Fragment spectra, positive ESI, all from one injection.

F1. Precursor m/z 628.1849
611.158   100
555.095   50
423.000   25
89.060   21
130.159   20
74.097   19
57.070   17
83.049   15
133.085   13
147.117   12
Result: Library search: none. Ranked ion formulas (unconfirmed): C34H31ClN3O7+ (92% of fragment height). Mass differences fit NH3 to 611.158. Low-mass fragments fit 147.117 C11H15+, 130.159 C8H20N+, 89.060 C4H9O2+, 74.097 C4H12N+, 57.070 C4H9+. Possible markers: 89.060 (polyethylene glycol unit). Retention time: 430 s.

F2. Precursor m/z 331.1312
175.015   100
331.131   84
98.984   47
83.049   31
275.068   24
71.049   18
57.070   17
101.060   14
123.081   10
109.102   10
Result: Best ion formula, uncertain: C12H24N2NaO5S+. The call may need more than this one scan. Retention time: 406 s.
Fragment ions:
331.131: C12H24N2NaO5S+ (precursor)
275.068: C8H16N2NaO5S+ loss of C4H8
123.081: C8H11O+
109.102: C8H13+
101.060: C5H9O2+
83.049: C5H7O+
71.049: C4H7O+
57.070: C4H9+

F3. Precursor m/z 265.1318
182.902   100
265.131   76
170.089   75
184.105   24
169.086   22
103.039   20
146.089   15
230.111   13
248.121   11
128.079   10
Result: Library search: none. Formula: undetermined. Low-mass fragments fit 103.039 C4H7O3+. Retention time: 178 s.

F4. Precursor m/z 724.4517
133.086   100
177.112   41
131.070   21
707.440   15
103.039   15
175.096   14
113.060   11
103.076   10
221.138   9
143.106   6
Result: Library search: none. Formula: undetermined. Low-mass fragments fit 113.060 C6H9O2+, 103.076 C5H11O2+, 103.039 C4H7O3+. Retention time: 264 s.

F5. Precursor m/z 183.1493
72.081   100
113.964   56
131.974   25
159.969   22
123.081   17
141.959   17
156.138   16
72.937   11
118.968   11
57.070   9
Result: Ion C10H19N2O+, likely [M+H]+ of C10H18N2O; structure open. Much of the strong signal is not assigned to this ion. Retention time: 287 s.

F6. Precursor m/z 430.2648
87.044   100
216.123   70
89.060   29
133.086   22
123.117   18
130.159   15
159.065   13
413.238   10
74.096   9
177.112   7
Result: Composition C18H40NO10+; not identified further. Class: Carboxylic acids and derivatives. A better scan would help confirm this. Retention time: 222 s.
Fragment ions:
413.238: C18H37O10+ loss of NH3
216.123: C10H18NO4+
177.112: C8H17O4+
159.065: C7H11O4+
133.086: C6H13O3+
123.117: C9H15+
89.060: C4H9O2+
87.044: C4H7O2+

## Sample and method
Organism listed for the study: Cyanobacteria
Instrument: Q Exactive
Preparation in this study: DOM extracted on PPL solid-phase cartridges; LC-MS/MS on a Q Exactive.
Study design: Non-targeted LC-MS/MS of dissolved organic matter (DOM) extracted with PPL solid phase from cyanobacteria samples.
Extract: PPL solid phase extraction
Material: dissolved organic matter PPL extract
Title: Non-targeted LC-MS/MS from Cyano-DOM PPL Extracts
